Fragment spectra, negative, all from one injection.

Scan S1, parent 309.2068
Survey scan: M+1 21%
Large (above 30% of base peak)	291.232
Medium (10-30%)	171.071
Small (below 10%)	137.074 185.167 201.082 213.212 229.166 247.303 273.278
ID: The ion is C18H29O4-. This scan alone may not settle the call. Some main peaks are unassigned, so the spectrum may be mixed. Retention time: 4501 s. Collision energy 35.

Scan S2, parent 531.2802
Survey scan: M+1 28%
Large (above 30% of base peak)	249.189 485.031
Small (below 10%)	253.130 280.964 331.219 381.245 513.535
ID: Ion formula probably C26H43O11-. Some main peaks are unassigned, so the spectrum may be mixed. Retention time: 4445 s. Collision energy 35.

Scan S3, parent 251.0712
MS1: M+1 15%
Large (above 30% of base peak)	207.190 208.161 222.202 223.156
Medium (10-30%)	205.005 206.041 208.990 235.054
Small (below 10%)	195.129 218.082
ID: The ion is C16H11O3-. This scan alone may not settle the call. Retention time: 4485 s. Collision energy 35.

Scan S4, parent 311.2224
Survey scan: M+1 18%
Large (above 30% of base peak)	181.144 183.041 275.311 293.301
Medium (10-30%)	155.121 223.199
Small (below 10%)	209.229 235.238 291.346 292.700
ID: Ion formula probably C18H31O4-. Some main peaks are unassigned, so the spectrum may be mixed. Retention time: 4456 s. Collision energy 35.

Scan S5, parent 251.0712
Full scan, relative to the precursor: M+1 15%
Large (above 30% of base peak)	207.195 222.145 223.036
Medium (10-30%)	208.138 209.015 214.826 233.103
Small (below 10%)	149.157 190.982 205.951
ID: The ion is C16H11O3-. This scan alone may not settle the call. Retention time: 4475 s. Collision energy 35.

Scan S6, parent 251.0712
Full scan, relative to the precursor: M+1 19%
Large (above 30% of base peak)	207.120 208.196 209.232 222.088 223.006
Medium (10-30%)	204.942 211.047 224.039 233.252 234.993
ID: The ion is C16H11O3-. This scan alone may not settle the call. Retention time: 4478 s. Collision energy 35.

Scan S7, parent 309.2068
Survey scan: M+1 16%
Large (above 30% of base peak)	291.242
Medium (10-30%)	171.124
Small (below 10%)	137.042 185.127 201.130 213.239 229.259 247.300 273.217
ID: The ion is C18H29O4-. This scan alone may not settle the call. Some main peaks are unassigned, so the spectrum may be mixed. Retention time: 4503 s. Collision energy 35.

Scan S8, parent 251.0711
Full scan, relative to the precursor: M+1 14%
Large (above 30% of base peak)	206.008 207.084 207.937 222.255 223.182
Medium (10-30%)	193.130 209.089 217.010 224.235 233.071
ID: Ion formula probably C16H11O3-. This scan alone may not settle the call. Retention time: 4428 s. Collision energy 35.

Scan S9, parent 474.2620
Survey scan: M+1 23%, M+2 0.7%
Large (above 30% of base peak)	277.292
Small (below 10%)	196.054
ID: The ion is C23H41NO7P-. This scan alone may not settle the call. Retention time: 4499 s. Collision energy 35.

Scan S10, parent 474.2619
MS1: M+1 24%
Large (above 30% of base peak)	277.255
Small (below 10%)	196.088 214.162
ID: Likely the lipid LPE 18:3 (C23H42NO7P, [M-H]-). This scan alone may not settle the call. (p = 0.81). Retention time: 4503 s. Collision energy 35.
Peak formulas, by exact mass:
- 277.255: C19H33O-

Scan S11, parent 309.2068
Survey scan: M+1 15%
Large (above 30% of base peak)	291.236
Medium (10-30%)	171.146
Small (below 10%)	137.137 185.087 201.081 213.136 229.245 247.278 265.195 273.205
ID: The ion is C18H29O4-. This scan alone may not settle the call. Some main peaks are unassigned, so the spectrum may be mixed. Retention time: 4499 s. Collision energy 35.

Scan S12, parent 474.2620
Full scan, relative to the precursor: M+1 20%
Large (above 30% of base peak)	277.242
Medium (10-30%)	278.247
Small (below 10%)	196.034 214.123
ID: Likely the lipid LPE 18:3 (C23H42NO7P, [M-H]-). This scan alone may not settle the call. (p = 0.80). Retention time: 4501 s. Collision energy 35.
Peak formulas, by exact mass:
- 277.242: C18H31NO-•

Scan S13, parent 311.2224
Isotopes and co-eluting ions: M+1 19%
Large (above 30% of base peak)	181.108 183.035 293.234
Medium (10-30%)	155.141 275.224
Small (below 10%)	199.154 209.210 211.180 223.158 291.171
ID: Ion formula probably C18H31O4-. Some main peaks are unassigned, so the spectrum may be mixed. Retention time: 4471 s. Collision energy 35.

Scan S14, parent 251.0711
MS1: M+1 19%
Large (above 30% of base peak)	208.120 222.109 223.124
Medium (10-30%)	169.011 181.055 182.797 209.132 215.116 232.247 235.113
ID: The ion is C16H11O3-. This scan alone may not settle the call. Retention time: 4490 s. Collision energy 35.

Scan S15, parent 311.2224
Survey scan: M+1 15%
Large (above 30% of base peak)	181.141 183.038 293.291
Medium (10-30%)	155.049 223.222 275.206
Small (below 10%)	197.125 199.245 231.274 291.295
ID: Ion formula probably C18H31O4-. Some main peaks are unassigned, so the spectrum may be mixed. Retention time: 4461 s. Collision energy 35.

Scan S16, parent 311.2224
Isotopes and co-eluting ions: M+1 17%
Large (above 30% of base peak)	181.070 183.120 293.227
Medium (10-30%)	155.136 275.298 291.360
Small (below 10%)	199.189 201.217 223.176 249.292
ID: Ion formula probably C18H31O4-. Some main peaks are unassigned, so the spectrum may be mixed. Retention time: 4468 s. Collision energy 35.

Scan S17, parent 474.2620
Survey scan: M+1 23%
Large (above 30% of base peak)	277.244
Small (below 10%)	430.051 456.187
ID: Ion formula probably C23H41NO7P-. This scan alone may not settle the call. Retention time: 4436 s. Collision energy 35.

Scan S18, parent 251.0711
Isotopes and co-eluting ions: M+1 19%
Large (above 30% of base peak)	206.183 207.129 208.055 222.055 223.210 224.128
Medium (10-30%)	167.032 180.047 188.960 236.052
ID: Ion formula probably C16H11O3-. This scan alone may not settle the call. Retention time: 4436 s. Collision energy 35.

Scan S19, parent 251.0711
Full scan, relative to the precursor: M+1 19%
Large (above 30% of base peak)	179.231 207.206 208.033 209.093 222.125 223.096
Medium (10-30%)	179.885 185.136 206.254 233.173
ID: The ion is C16H11O3-. This scan alone may not settle the call. Retention time: 4473 s. Collision energy 35.

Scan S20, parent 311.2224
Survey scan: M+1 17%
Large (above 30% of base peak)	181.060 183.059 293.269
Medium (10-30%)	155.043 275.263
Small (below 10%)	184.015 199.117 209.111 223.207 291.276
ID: Ion formula probably C18H31O4-. Some main peaks are unassigned, so the spectrum may be mixed. Retention time: 4463 s. Collision energy 35.

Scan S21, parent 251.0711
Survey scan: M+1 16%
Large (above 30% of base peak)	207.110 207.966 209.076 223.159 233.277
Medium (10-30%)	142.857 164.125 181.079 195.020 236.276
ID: The ion is C16H11O3-. This scan alone may not settle the call. Retention time: 4500 s. Collision energy 35.

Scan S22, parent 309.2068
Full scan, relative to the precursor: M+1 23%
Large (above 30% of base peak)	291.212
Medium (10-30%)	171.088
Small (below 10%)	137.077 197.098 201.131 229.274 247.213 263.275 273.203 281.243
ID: The ion is C18H29O4-. This scan alone may not settle the call. Some main peaks are unassigned, so the spectrum may be mixed. Retention time: 4497 s. Collision energy 35.

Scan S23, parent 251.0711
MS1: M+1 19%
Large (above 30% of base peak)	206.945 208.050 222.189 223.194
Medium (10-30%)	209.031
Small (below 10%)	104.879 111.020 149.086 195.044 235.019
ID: Ion formula probably C16H11O3-. This scan alone may not settle the call. Retention time: 4438 s. Collision energy 35.

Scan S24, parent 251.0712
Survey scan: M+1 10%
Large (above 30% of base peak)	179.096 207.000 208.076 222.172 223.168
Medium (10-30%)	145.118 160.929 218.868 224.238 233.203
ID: The ion is C16H11O3-. This scan alone may not settle the call. Retention time: 4497 s. Collision energy 35.

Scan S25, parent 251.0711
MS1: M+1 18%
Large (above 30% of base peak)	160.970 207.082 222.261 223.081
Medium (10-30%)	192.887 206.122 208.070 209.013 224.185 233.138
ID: Ion formula probably C16H11O3-. Retention time: 4483 s. Collision energy 35.

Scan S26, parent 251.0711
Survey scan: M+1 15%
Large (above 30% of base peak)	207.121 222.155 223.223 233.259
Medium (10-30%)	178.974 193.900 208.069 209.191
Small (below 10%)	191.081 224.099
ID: The ion is C16H11O3-. This scan alone may not settle the call. Retention time: 4480 s. Collision energy 35.

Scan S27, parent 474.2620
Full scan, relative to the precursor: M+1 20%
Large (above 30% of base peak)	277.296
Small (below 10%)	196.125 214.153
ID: The ion is C23H41NO7P-. This scan alone may not settle the call. Some main peaks are unassigned, so the spectrum may be mixed. Retention time: 4501 s. Collision energy 35.

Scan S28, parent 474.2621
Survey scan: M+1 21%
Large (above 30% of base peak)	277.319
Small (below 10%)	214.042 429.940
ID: The ion is C23H41NO7P-. This scan alone may not settle the call. Some main peaks are unassigned, so the spectrum may be mixed. Retention time: 4434 s. Collision energy 35.

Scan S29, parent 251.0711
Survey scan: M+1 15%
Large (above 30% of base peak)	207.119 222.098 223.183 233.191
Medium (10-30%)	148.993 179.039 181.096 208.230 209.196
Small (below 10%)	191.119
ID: The ion is C16H11O3-. This scan alone may not settle the call. Retention time: 4492 s. Collision energy 35.

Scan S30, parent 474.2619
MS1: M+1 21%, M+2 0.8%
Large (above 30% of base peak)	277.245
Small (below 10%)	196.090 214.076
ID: The ion is C23H41NO7P-. This scan alone may not settle the call. Retention time: 4497 s. Collision energy 35.

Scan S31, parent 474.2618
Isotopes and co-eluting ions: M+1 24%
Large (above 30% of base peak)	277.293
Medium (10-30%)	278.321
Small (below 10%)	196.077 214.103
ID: The ion is C23H41NO7P-. This scan alone may not settle the call. Retention time: 4495 s. Collision energy 35.

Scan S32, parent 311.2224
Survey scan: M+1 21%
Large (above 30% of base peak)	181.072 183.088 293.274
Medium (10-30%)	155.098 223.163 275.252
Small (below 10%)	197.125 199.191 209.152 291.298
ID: Ion formula probably C18H31O4-. Some main peaks are unassigned, so the spectrum may be mixed. Retention time: 4458 s. Collision energy 35.

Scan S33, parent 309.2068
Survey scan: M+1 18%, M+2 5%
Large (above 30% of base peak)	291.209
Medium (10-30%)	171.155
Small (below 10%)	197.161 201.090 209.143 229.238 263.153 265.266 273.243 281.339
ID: The ion is C18H29O4-. This scan alone may not settle the call. Some main peaks are unassigned, so the spectrum may be mixed. Retention time: 4495 s. Collision energy 35.

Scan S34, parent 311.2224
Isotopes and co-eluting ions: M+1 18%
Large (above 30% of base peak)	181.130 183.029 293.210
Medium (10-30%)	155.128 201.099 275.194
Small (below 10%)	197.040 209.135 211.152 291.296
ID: C18H31O4-; most likely C18H32O4 as [M-H]-. No structure assigned. Some main peaks are unassigned, so the spectrum may be mixed. Retention time: 4476 s. Collision energy 35.

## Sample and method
Listed for the study as a whole: Petroselinum crispum, blank sample
Instrument: LTQ-FT (Thermo Fisher Scientific)
Sample: tissue: shoot; cultivar: Paramount; organism: Petroselinum crispum; treatment: cultivation shelf grown
Data set: LC-MS analysis of parsley
